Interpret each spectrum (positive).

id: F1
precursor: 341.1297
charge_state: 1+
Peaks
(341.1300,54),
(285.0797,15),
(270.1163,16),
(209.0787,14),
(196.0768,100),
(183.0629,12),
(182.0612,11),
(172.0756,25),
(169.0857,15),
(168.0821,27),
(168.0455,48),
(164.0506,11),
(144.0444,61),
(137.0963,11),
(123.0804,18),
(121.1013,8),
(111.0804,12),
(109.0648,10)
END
Low-mass fragments fit 137.0963 C9H13O+, 121.1013 C9H13+. RT = 352 s

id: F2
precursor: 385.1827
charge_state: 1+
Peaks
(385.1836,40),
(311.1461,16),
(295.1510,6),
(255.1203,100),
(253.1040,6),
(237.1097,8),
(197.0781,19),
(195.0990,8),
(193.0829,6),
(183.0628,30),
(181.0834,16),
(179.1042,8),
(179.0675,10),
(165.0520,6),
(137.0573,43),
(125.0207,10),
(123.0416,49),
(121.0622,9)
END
Tentative composition C17H30NaO8+. Estimated probability 0.60. RT = 597 s.
Peaks: 385.1836: C17H30NaO8+ precursor; 311.1461: C14H24NaO6+ (C3H6O2 lost); 295.1510: C14H24NaO5+ (C3H6O3 lost); 255.1203: C11H20NaO5+; 253.1040: C11H18NaO5+; 237.1097: C11H18NaO4+; 197.0781: C8H14NaO4+; 195.0990: C9H16NaO3+; 193.0829: C9H14NaO3+; 183.0628: C7H12NaO4+; 181.0834: C8H14NaO3+; 179.1042: C9H16NaO2+; 179.0675: C8H12NaO3+; 165.0520: C7H10NaO3+; 137.0573: C6H10NaO2+; 125.0207: C4H6NaO3+; 123.0416: C5H8NaO2+; 121.0622: C6H10NaO+

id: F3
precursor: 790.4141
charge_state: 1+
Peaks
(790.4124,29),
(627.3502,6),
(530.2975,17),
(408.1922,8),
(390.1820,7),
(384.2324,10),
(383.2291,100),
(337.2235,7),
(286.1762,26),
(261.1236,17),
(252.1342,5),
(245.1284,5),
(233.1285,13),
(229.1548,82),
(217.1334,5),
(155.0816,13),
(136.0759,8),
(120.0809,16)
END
Likely CCC(C)C(NC(=O)C1CCCN1C(=O)CNC(=O)C1CCCN1C(=O)C(Cc1ccccc1)NC(=O)C1CCCN1C(=O)C(N)Cc1ccc(O)cc1)C(=O)O or a close isomer (C41H55N7O9, [M+H]+). Estimated probability 0.72. RT = 228 s.
Structure candidates for C41H55N7O9 [M+H]+, most likely first: CCC(C)C(NC(=O)C1CCCN1C(=O)CNC(=O)C1CCCN1C(=O)C(Cc1ccccc1)NC(=O)C1CCCN1C(=O)C(N)Cc1ccc(O)cc1)C(=O)O: 72%; something else: 28%
Peaks: 790.4124: C41H56N7O9+ precursor; 530.2975: C27H40N5O6+; 390.1820: C23H24N3O3+; 261.1236: C14H17N2O3+; 252.1342: C12H18N3O3+; 245.1284: C14H17N2O2+; 233.1285: C13H17N2O2+; 229.1548: C11H21N2O3+; 217.1334: C13H17N2O+; 155.0816: C7H11N2O2+; 136.0759: C8H10NO+; 120.0809: C8H10N+

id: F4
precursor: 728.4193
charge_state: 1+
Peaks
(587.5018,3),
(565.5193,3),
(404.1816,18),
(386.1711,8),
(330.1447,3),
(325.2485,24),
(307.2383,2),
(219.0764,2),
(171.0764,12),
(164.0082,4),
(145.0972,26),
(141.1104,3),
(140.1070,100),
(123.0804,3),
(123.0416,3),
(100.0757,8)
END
Tentative composition C38H58N5O9+. A better scan would help confirm this. Estimated probability 0.71. RT = 459 s.
Peaks: 404.1816: C20H26N3O6+; 386.1711: C20H24N3O5+; 325.2485: C18H33N2O3+; 171.0764: C7H11N2O3+; 145.0972: C6H13N2O2+; 140.1070: C8H14NO+; 100.0757: C5H10NO+

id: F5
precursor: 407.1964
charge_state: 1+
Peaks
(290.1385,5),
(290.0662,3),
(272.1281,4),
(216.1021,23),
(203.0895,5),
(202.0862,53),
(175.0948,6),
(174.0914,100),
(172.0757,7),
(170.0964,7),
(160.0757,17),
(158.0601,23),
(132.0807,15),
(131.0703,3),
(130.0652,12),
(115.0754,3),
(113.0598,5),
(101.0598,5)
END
Tentative composition C24H27N2O4+. Estimated probability 0.56. RT = 276 s.
Peaks: 290.1385: C16H20NO4+; 216.1021: C13H14NO2+; 202.0862: C12H12NO2+; 174.0914: C11H12NO+; 172.0757: C11H10NO+; 170.0964: C12H12N+; 160.0757: C10H10NO+; 158.0601: C10H8NO+; 132.0807: C9H10N+; 130.0652: C9H8N+; 113.0598: C6H9O2+; 101.0598: C5H9O2+

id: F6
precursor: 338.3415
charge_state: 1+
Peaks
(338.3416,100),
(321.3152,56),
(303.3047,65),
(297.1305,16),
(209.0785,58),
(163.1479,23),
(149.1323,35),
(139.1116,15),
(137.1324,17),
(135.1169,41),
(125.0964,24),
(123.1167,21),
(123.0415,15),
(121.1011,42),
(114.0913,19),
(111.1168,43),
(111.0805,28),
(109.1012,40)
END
A weak lead: FA 22:1 amide, C22H43NO, [M+H]+. Estimated probability 0.59. RT = 500 s.
Peaks: 338.3416: C22H44NO+ precursor; 321.3152: C22H41O+ (NH3 lost); 303.3047: C22H39+ (H2O + NH3 lost); 163.1479: C12H19+; 149.1323: C11H17+; 139.1116: C9H15O+; 137.1324: C10H17+; 135.1169: C10H15+; 125.0964: C8H13O+; 123.1167: C9H15+; 121.1011: C9H13+; 114.0913: C6H12NO+; 111.1168: C8H15+; 111.0805: C7H11O+; 109.1012: C8H13+

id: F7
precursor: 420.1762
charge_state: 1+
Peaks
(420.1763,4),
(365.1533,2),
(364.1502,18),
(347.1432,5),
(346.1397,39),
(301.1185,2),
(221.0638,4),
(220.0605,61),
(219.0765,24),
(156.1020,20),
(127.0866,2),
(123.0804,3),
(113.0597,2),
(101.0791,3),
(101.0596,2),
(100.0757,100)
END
[M+H]+ of C20H25N3O7; best candidate, uncertain: COC(=O)C(CCCCN(O)C(C)=O)NC(=O)c1nc(-c2ccccc2O)oc1C. Likely class: Carboxylic acids and derivatives. Estimated probability 0.59. RT = 306 s.
Structure candidates for C20H25N3O7 [M+H]+, most likely first: COC(=O)C(CCCCN(O)C(C)=O)NC(=O)c1nc(-c2ccccc2O)oc1C: 59%; something else: 41%
Peaks: 420.1763: C20H26N3O7+ precursor; 364.1502: C17H22N3O6+ (C3H4O lost); 346.1397: C17H20N3O5+ (C3H6O2 lost); 220.0605: C11H10NO4+; 219.0765: C11H11N2O3+; 156.1020: C8H14NO2+; 100.0757: C5H10NO+

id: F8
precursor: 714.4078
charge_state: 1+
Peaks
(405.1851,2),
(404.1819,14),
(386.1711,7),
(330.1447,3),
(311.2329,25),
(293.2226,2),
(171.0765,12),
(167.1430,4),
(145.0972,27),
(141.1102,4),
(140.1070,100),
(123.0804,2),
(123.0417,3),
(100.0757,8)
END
Tentative composition C37H56N5O9+. Estimated probability 0.51. RT = 446 s.
Peaks: 404.1819: C20H26N3O6+; 386.1711: C20H24N3O5+; 311.2329: C17H31N2O3+; 171.0765: C7H11N2O3+; 145.0972: C6H13N2O2+; 140.1070: C8H14NO+; 100.0757: C5H10NO+

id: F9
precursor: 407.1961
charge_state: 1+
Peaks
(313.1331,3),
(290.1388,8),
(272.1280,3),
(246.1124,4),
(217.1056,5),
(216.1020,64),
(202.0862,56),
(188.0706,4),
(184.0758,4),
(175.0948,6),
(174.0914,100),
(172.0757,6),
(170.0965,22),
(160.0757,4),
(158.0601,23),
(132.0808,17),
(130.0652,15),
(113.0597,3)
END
Tentative composition C24H27N2O4+. Estimated probability 0.56. RT = 301 s.
Peaks: 290.1388: C16H20NO4+; 216.1020: C13H14NO2+; 202.0862: C12H12NO2+; 188.0706: C11H10NO2+; 174.0914: C11H12NO+; 172.0757: C11H10NO+; 170.0965: C12H12N+; 160.0757: C10H10NO+; 158.0601: C10H8NO+; 132.0808: C9H10N+; 130.0652: C9H8N+

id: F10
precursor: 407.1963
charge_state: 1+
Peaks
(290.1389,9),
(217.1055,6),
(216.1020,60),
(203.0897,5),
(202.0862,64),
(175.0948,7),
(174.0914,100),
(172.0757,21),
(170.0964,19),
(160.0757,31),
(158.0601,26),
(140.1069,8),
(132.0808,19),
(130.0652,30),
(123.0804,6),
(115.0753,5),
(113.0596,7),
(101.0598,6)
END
Tentative composition C24H27N2O4+. Estimated probability 0.56. RT = 296 s.
Peaks: 290.1389: C16H20NO4+; 216.1020: C13H14NO2+; 202.0862: C12H12NO2+; 174.0914: C11H12NO+; 172.0757: C11H10NO+; 170.0964: C12H12N+; 160.0757: C10H10NO+; 158.0601: C10H8NO+; 140.1069: C8H14NO+; 132.0808: C9H10N+; 130.0652: C9H8N+; 123.0804: C8H11O+; 115.0753: C6H11O2+; 113.0596: C6H9O2+; 101.0598: C5H9O2+

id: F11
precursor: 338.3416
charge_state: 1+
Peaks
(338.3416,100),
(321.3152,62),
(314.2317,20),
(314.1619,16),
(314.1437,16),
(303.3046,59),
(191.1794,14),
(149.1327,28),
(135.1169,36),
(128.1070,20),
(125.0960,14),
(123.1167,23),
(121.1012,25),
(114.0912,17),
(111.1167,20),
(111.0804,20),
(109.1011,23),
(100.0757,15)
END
A weak lead: FA 22:1 amide, C22H43NO, [M+H]+. Estimated probability 0.55. RT = 531 s.
Peaks: 338.3416: C22H44NO+ precursor; 321.3152: C22H41O+ (NH3 lost); 303.3046: C22H39+ (H2O + NH3 lost); 149.1327: C11H17+; 135.1169: C10H15+; 128.1070: C7H14NO+; 125.0960: C8H13O+; 123.1167: C9H15+; 121.1012: C9H13+; 114.0912: C6H12NO+; 111.1167: C8H15+; 111.0804: C7H11O+; 109.1011: C8H13+; 100.0757: C5H10NO+

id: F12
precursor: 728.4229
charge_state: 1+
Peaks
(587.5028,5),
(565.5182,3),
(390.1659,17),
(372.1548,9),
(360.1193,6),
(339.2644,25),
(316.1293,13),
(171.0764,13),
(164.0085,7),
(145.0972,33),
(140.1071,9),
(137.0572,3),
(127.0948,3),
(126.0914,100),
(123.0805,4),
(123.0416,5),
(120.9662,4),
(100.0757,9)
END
Tentative composition C38H58N5O9+. Estimated probability 0.51. RT = 462 s.
Peaks: 390.1659: C19H24N3O6+; 372.1548: C19H22N3O5+; 360.1193: C17H18N3O6+; 339.2644: C19H35N2O3+; 316.1293: C16H18N3O4+; 171.0764: C7H11N2O3+; 145.0972: C6H13N2O2+; 140.1071: C8H14NO+; 126.0914: C7H12NO+; 123.0805: C8H11O+; 100.0757: C5H10NO+

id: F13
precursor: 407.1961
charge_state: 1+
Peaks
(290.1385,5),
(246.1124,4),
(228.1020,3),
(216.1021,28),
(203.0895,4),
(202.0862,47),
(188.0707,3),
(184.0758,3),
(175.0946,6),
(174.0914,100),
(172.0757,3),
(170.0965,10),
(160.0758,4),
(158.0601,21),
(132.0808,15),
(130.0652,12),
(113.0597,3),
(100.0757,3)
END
Tentative composition C24H27N2O4+. Estimated probability 0.56. RT = 291 s.
Peaks: 290.1385: C16H20NO4+; 216.1021: C13H14NO2+; 202.0862: C12H12NO2+; 174.0914: C11H12NO+; 170.0965: C12H12N+; 158.0601: C10H8NO+; 132.0808: C9H10N+; 130.0652: C9H8N+

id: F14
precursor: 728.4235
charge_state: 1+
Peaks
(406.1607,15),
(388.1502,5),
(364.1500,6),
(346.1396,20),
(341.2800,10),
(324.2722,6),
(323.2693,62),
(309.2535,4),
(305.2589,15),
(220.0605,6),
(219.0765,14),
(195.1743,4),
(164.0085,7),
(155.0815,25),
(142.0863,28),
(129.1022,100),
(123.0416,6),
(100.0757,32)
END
Ion C38H58N5O9+, likely [M+H]+ of C38H57N5O9; structure open. Likely class: Carboxylic acids and derivatives. Estimated probability 0.75. RT = 468 s.
Peaks: 406.1607: C19H24N3O7+; 388.1502: C19H22N3O6+; 364.1500: C17H22N3O6+; 346.1396: C17H20N3O5+; 341.2800: C19H37N2O3+; 323.2693: C19H35N2O2+; 309.2535: C18H33N2O2+; 305.2589: C19H33N2O+; 220.0605: C11H10NO4+; 219.0765: C11H11N2O3+; 195.1743: C13H23O+; 155.0815: C7H11N2O2+; 142.0863: C7H12NO2+; 129.1022: C6H13N2O+; 100.0757: C5H10NO+

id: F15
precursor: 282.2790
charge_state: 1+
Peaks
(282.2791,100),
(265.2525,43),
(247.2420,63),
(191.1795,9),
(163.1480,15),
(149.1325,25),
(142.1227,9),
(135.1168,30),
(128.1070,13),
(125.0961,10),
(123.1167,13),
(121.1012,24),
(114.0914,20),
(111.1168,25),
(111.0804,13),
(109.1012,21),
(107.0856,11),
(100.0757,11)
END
A weak lead: FA 18:1 amide, C18H35NO, [M+H]+. Estimated probability 0.52. RT = 493 s.
Peaks: 282.2791: C18H36NO+ precursor; 265.2525: C18H33O+ (NH3 lost); 247.2420: C18H31+ (H2O + NH3 lost); 149.1325: C11H17+; 142.1227: C8H16NO+; 135.1168: C10H15+; 128.1070: C7H14NO+; 125.0961: C8H13O+; 123.1167: C9H15+; 121.1012: C9H13+; 114.0914: C6H12NO+; 111.1168: C8H15+; 111.0804: C7H11O+; 109.1012: C8H13+; 107.0856: C8H11+; 100.0757: C5H10NO+

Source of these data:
Species: Streptomyces sp.
MS platform: Q Exactive
Preparation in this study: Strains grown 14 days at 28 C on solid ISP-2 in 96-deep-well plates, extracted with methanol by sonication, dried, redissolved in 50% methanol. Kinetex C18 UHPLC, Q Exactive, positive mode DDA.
This injection: time: 14 days; method: C18 reversed phase, positive mode DDA, Q Exactive; material: culture extract; extract: methanol; medium: ISP-2 agar
Study: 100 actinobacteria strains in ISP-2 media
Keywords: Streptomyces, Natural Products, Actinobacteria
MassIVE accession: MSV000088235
